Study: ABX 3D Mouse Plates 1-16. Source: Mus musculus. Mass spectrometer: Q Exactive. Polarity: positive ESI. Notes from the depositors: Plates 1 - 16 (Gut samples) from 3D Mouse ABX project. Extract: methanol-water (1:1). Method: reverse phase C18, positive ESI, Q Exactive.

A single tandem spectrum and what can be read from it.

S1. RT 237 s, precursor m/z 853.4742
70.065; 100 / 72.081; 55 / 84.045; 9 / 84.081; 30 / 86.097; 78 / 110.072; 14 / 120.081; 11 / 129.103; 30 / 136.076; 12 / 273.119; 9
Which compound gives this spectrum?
Best ion formula, uncertain: C43H63N8O10+. What was isolated is the M+2 isotope of that ion. Confidence 0.63.
